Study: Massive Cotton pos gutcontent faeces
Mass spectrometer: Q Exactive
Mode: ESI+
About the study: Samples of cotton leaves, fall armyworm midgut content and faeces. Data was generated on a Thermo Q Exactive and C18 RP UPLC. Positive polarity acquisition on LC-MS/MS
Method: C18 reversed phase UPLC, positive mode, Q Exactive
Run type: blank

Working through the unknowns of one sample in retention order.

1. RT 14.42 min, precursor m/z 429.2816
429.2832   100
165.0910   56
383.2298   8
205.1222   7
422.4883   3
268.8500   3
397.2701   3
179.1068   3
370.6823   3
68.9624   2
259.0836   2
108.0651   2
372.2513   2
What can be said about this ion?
No annotation.

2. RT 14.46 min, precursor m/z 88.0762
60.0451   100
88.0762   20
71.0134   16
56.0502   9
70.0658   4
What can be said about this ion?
Ion C4H10NO+, likely [M+H]+ of C4H9NO; structure open.
Peaks:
56.0502: C3H6N+
60.0451: C2H6NO+
88.0762: C4H10NO+ precursor
Structure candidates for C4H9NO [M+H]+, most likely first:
N-ethylacetamide, CCNC(C)=O 0.27
Butyramide, CCCC(N)=O 0.08
other 0.65

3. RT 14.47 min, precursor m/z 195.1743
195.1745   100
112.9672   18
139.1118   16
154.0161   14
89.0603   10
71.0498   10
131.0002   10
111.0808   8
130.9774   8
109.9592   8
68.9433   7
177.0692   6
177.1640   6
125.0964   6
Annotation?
Composition C13H23O+; not identified further.

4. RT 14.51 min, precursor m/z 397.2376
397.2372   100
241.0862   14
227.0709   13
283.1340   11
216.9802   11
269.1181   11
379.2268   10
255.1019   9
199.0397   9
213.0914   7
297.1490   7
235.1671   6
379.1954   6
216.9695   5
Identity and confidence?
Tentative composition C25H33O4+.
Peaks:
199.0397: C12H7O3+
213.0914: C14H13O2+
227.0709: C14H11O3+
241.0862: C15H13O3+
255.1019: C16H15O3+
269.1181: C17H17O3+
283.1340: C18H19O3+
297.1490: C19H21O3+
379.2268: C25H31O3+
397.2372: C25H33O4+ precursor

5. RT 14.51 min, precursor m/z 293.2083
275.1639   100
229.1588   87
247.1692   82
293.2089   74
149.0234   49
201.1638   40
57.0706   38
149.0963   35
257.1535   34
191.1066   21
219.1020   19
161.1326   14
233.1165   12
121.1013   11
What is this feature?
Low-mass fragments fit 57.0706 C4H9+.

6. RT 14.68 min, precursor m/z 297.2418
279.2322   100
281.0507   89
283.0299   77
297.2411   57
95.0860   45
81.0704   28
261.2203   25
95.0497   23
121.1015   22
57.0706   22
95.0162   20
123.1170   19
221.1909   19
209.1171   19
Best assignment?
Losses from the precursor: H2O to 279.2322. Low-mass fragments fit 123.1170 C9H15+, 121.1015 C9H13+, 95.0860 C7H11+, 95.0497 C6H7O+, 81.0704 C6H9+, 57.0706 C4H9+.

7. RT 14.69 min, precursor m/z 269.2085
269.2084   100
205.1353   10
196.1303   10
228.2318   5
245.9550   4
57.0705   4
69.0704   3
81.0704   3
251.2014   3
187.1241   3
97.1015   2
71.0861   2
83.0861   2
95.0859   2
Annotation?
Low-mass fragments fit 71.0861 C5H11+, 69.0704 C5H9+, 57.0705 C4H9+.

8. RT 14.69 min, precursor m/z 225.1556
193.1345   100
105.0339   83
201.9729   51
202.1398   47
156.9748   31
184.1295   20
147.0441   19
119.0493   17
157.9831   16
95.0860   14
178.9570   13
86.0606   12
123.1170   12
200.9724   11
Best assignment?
No annotation.

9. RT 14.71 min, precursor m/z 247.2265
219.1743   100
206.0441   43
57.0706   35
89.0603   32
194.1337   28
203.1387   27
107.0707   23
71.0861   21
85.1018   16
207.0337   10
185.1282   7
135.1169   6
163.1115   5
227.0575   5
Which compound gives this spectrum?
Tentative composition C14H31O3+. Some main peaks are unassigned, so the spectrum may be mixed.

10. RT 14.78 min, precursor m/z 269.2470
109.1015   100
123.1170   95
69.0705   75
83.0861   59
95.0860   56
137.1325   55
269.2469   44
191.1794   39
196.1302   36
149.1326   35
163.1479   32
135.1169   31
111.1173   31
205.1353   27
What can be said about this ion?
Ion C17H33O2+, likely [M+H]+ of C17H32O2; structure open.
Peaks:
69.0705: C5H9+
83.0861: C6H11+
95.0860: C7H11+
109.1015: C8H13+
111.1173: C8H15+
123.1170: C9H15+
135.1169: C10H15+
137.1325: C10H17+
191.1794: C14H23+
269.2469: C17H33O2+ precursor
Structure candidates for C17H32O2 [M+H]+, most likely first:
CC(O)CC1C(C)(O)CCC2C(C)(C)CCCC21C 0.16
other 0.84

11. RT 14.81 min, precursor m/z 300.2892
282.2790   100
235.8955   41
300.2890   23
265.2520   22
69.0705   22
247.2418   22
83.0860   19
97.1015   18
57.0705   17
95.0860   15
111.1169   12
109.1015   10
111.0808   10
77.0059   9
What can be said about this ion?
Ion C18H38NO2+, likely [M+H]+ of C18H37NO2; structure open.
Peaks:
57.0705: C4H9+
69.0705: C5H9+
83.0860: C6H11+
95.0860: C7H11+
97.1015: C7H13+
109.1015: C8H13+
111.0808: C7H11O+
111.1169: C8H15+
247.2418: C18H31+
282.2790: C18H36NO+
300.2890: C18H38NO2+ precursor

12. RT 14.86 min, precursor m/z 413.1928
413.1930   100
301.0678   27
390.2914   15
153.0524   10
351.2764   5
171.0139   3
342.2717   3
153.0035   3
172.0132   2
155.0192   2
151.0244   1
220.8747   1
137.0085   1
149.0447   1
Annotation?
Ion C22H30NaO6+, likely [M+Na]+ of C22H30O6; structure open.

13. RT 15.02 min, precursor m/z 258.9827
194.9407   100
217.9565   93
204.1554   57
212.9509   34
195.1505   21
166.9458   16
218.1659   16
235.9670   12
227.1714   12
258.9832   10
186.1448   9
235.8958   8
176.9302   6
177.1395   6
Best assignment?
Reads as inorganic or metal-containing ion.

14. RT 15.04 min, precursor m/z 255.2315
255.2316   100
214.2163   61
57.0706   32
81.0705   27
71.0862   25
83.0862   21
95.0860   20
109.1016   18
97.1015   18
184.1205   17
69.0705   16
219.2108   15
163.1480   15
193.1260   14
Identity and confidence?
Composition C16H31O2+; not identified further.
Peaks:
57.0706: C4H9+
69.0705: C5H9+
71.0862: C5H11+
81.0705: C6H9+
83.0862: C6H11+
95.0860: C7H11+
97.1015: C7H13+
109.1016: C8H13+
219.2108: C16H27+
255.2316: C16H31O2+ precursor

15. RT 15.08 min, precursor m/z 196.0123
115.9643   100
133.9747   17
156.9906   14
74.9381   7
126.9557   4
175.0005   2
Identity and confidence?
Reads as inorganic or metal-containing ion.

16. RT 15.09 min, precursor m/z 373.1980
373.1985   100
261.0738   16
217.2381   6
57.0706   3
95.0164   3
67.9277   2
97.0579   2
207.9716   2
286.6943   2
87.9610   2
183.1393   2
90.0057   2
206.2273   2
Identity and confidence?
Tentative composition C20H30NaO5+.

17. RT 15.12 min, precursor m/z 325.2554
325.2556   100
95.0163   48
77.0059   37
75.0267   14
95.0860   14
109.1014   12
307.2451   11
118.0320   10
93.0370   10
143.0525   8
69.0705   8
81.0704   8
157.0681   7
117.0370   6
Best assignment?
Losses from the precursor: H2O to 307.2451. Low-mass fragments fit 109.1014 C8H13+, 95.0860 C7H11+, 81.0704 C6H9+, 69.0705 C5H9+.

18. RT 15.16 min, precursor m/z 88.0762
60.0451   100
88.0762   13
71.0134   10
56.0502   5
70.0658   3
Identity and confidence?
Ion C4H10NO+, likely [M+H]+ of C4H9NO; structure open.
Peaks:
56.0502: C3H6N+
60.0451: C2H6NO+
88.0762: C4H10NO+ precursor
Structure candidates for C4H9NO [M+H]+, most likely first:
N-ethylacetamide, CCNC(C)=O 0.27
Butyramide, CCCC(N)=O 0.08
other 0.65

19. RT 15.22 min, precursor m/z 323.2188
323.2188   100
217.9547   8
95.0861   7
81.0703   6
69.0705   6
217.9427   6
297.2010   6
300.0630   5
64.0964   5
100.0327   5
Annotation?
Tentative composition C17H32NaO4+. This spectrum alone may not be enough to confirm it.

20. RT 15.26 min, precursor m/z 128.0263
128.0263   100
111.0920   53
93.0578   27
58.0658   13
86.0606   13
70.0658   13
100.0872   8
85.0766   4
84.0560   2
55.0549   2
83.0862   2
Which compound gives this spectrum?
Tentative composition C6H7ClN+.

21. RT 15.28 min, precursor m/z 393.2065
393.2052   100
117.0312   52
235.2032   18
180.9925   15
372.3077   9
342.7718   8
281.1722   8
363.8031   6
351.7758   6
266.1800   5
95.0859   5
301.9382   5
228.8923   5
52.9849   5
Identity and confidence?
Tentative composition C25H29O4+. A better scan would help confirm this.

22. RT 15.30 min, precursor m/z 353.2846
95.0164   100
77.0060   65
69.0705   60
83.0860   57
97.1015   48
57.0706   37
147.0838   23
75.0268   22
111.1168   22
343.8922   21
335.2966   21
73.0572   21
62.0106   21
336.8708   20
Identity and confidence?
Low-mass fragments fit 111.1168 C8H15+, 97.1015 C7H13+, 83.0860 C6H11+, 69.0705 C5H9+, 57.0706 C4H9+.

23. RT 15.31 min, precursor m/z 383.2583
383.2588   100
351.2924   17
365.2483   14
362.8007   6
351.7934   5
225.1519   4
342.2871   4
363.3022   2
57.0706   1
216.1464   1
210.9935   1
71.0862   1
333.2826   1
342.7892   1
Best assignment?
Losses from the precursor: H2O to 365.2483. Low-mass fragments fit 71.0862 C5H11+, 57.0706 C4H9+.

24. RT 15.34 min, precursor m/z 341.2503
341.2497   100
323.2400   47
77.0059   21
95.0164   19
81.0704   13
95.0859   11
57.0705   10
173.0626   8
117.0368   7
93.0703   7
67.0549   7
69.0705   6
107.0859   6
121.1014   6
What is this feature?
Losses from the precursor: H2O to 323.2400. Low-mass fragments fit 121.1014 C9H13+, 107.0859 C8H11+, 95.0859 C7H11+, 93.0703 C7H9+, 81.0704 C6H9+, 69.0705 C5H9+, 67.0549 C5H7+, 57.0705 C4H9+. Ranked ion formulas (unconfirmed): C20H37O2S+, score 0.21.

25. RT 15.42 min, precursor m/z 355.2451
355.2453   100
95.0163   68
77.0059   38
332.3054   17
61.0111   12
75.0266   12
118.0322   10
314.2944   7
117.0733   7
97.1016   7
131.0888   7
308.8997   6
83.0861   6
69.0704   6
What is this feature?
Low-mass fragments fit 97.1016 C7H13+, 83.0861 C6H11+, 69.0704 C5H9+.

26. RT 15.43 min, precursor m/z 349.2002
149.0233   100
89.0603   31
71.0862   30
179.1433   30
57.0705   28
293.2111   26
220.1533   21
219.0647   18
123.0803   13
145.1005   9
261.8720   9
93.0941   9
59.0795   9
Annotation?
Ion C20H29O5+, likely [M+H]+ of C20H28O5; structure open. Class: Benzene and substituted derivatives.
Peaks:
57.0705: C4H9+
71.0862: C5H11+
123.0803: C8H11O+
149.0233: C8H5O3+
179.1433: C12H19O+
293.2111: C18H29O3+

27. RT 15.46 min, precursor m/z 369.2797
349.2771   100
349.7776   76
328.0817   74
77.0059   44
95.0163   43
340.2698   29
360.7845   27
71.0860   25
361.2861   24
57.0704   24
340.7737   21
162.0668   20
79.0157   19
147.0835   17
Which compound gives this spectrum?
Low-mass fragments fit 71.0860 C5H11+, 57.0704 C4H9+.

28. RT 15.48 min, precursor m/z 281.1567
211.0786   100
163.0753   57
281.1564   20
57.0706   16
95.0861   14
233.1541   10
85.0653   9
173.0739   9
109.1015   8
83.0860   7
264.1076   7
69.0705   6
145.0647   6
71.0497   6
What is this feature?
Tentative composition C16H25O2S+.
Peaks:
57.0706: C4H9+
69.0705: C5H9+
71.0497: C4H7O+
83.0860: C6H11+
85.0653: C5H9O+
95.0861: C7H11+
109.1015: C8H13+
145.0647: C10H9O+
163.0753: C10H11O2+
211.0786: C11H15O2S+
233.1541: C15H21O2+
281.1564: C16H25O2S+ precursor

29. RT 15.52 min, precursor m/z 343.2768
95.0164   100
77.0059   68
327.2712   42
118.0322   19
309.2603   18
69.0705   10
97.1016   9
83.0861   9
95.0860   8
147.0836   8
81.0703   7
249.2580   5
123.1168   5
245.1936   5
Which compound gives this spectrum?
Low-mass fragments fit 97.1016 C7H13+, 95.0860 C7H11+, 83.0861 C6H11+, 81.0703 C6H9+, 69.0705 C5H9+.
